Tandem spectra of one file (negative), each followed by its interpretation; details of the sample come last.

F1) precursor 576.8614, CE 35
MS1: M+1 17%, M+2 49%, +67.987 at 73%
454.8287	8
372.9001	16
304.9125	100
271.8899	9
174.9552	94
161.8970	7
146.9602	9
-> Reads as inorganic or metal-containing ion. Estimated probability 0.80. Observed at 11.4 min.

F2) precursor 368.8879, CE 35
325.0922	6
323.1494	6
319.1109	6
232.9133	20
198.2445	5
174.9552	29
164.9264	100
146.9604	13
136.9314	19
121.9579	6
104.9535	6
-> Reads as inorganic or metal-containing ion. Estimated probability 0.80. The spectrum may be mixed. Observed at 11.4 min.

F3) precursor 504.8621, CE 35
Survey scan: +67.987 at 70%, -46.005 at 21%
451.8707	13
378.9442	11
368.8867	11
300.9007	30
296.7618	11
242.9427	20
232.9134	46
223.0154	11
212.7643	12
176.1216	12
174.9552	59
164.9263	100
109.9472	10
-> Reads as inorganic or metal-containing ion. Estimated probability 0.80. Observed at 11.4 min.

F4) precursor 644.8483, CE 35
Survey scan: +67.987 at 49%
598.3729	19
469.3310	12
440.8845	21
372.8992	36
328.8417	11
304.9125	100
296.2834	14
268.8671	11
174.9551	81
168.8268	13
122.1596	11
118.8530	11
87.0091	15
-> Reads as inorganic or metal-containing ion. Estimated probability 0.80. Observed at 11.4 min.

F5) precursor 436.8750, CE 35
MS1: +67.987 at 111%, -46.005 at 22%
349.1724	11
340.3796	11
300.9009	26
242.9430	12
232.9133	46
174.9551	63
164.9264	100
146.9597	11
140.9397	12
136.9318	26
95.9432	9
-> Reads as inorganic or metal-containing ion. Estimated probability 0.80. Observed at 11.4 min.

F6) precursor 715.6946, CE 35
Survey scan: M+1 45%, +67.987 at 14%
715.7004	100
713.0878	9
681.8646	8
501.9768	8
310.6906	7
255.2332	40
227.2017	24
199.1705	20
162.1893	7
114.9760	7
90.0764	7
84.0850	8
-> Formula candidates: C48H91O3- (score 0.51, explains 41%). If right, neutral C48H92O3, [M-H]-. Under C48H91O3-: fragment formulas: 255.2332 C16H31O2-, 227.2017 C14H27O2-, 199.1705 C12H23O2-. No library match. Observed at 11.4 min.

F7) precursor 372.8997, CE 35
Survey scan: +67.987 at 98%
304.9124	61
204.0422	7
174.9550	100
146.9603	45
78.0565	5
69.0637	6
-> Reads as inorganic or metal-containing ion. Estimated probability 0.80. Observed at 11.4 min.

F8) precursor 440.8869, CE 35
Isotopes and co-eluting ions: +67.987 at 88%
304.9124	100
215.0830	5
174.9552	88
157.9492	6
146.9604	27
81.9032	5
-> Formula candidates: C12H8BrCl2N2O7- (score 0.14, explains 85%). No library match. Observed at 11.5 min.

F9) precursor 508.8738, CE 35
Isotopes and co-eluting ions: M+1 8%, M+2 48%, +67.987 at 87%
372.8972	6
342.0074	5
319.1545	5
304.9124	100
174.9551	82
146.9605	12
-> Reads as inorganic or metal-containing ion. Estimated probability 0.80. Observed at 11.5 min.

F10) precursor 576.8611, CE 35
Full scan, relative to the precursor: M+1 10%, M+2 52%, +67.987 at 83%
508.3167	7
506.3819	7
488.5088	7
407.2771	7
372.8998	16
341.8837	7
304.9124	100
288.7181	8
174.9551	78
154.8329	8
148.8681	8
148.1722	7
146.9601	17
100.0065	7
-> Reads as inorganic or metal-containing ion. Estimated probability 0.80. Observed at 11.5 min.

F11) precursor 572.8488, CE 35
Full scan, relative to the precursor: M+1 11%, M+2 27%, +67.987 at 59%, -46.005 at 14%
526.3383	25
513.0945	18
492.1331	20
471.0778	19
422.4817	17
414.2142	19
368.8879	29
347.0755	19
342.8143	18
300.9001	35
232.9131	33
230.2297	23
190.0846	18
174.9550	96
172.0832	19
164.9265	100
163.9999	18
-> Reads as inorganic or metal-containing ion. Estimated probability 0.80. Observed at 11.5 min.

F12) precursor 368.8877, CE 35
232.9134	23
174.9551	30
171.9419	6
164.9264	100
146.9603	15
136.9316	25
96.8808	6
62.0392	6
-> Reads as inorganic or metal-containing ion. Estimated probability 0.80. The spectrum may be mixed. Observed at 11.5 min.

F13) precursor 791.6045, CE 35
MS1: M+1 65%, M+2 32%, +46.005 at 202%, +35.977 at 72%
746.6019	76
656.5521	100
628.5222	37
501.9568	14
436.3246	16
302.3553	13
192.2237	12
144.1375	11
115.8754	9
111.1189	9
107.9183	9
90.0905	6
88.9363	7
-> No formula scored well. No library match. Observed at 11.5 min.

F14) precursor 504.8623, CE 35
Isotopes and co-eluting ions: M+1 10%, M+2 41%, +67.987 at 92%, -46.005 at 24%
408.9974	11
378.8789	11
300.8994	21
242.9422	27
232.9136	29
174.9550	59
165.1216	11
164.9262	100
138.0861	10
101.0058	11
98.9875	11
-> Reads as inorganic or metal-containing ion. Estimated probability 0.80. Observed at 11.5 min.

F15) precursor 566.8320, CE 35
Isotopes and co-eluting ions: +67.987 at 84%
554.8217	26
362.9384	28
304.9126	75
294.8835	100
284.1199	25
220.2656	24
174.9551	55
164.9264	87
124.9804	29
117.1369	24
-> Reads as inorganic or metal-containing ion. Estimated probability 0.80. Observed at 11.5 min.

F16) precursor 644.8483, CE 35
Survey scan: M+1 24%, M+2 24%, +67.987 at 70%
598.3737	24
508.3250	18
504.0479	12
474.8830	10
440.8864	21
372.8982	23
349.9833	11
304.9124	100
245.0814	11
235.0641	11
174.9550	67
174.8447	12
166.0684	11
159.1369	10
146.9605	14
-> Reads as inorganic or metal-containing ion. Estimated probability 0.80. Observed at 11.5 min.

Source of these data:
Organism or sample type: Homo sapiens
Acquired on: Obitrap ID-X Tribrid
Sample metadata: clinical group: deceased body donor; decomposition stage: Skeletonised; time: 219 days post-mortem; method: HILIC, negative ESI, metabolomics; material: tibial bone
Dataset: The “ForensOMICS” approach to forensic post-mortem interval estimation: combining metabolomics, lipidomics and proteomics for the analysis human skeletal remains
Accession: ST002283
